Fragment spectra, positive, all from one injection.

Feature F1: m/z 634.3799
(81.0700,18) [C6H9+]
(83.0857,13) [C6H11+]
(93.0699,15) [C7H9+]
(97.1012,52) [C7H13+]
(107.0856,21) [C8H11+]
(121.1011,25) [C9H13+]
(125.0961,73) [C8H13O+]
(135.0804,12) [C9H11O+]
(139.1117,37) [C9H15O+]
(153.0910,24) [C9H13O2+]
(171.1018,17) [C9H15O3+]
(189.1122,68) [C9H17O4+]
(203.1277,32) [C10H19O4+]
(227.1279,100) [C12H19O4+]
(241.1435,48) [C13H21O4+]
(245.1382,13) [C12H21O5+]
(397.2218,24) [C21H33O7+]
(411.2377,51) [C22H35O7+]
(415.2325,25) [C21H35O8+]
(429.2483,43) [C22H37O8+]
(581.3328,23) [C31H49O10+ (loss of 2 H2O + NH3)]
(599.3423,22) [C31H51O11+ (loss of H2O + NH3)]
Assignment: Best ion formula, uncertain: C31H56NO12+. RT = 5.4 min

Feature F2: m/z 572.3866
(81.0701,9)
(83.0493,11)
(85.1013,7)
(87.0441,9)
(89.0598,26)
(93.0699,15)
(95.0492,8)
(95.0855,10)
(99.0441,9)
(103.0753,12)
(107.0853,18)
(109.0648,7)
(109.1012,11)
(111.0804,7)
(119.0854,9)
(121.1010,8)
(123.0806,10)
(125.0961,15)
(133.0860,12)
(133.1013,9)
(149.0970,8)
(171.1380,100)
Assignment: By mass alone: 171.1380 C10H19O2+, 133.1013 C10H13+, 133.0860 C6H13O3+, 125.0961 C8H13O+, 123.0806 C8H11O+, 121.1010 C9H13+, 119.0854 C9H11+, 111.0804 C7H11O+, 109.1012 C8H13+, 109.0648 C7H9O+, 107.0853 C8H11+, 103.0753 C5H11O2+, 99.0441 C5H7O2+, 95.0855 C7H11+, 95.0492 C6H7O+, 93.0699 C7H9+, 89.0598 C4H9O2+, 87.0441 C4H7O2+, 85.1013 C6H13+, 83.0493 C5H7O+, 81.0701 C6H9+. Possible markers: 89.0598 (polyethylene glycol unit). Formula: undetermined. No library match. RT = 5.4 min

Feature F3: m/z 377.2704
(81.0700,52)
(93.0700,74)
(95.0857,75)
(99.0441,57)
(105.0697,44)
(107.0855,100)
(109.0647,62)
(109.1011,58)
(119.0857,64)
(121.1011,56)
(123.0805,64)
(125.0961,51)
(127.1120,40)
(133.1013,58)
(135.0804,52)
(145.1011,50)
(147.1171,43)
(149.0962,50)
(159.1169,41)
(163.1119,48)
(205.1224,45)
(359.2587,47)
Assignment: Neutral losses: H2O to 359.2587. By mass alone: 163.1119 C11H15O+, 159.1169 C12H15+, 149.0962 C10H13O+, 147.1171 C11H15+, 145.1011 C11H13+, 135.0804 C9H11O+, 133.1013 C10H13+, 127.1120 C8H15O+, 125.0961 C8H13O+, 123.0805 C8H11O+, 121.1011 C9H13+, 119.0857 C9H11+, 109.1011 C8H13+, 109.0647 C7H9O+, 107.0855 C8H11+, 105.0697 C8H9+, 99.0441 C5H7O2+, 95.0857 C7H11+, 93.0700 C7H9+, 81.0700 C6H9+. Formula: undetermined. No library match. RT = 5.4 min

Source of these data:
Source given for the study: Homo sapiens
MS platform: Q Exactive
Setting: house
Extract: ethanol
Material: surface swab
Dataset: Homechem LCMS data
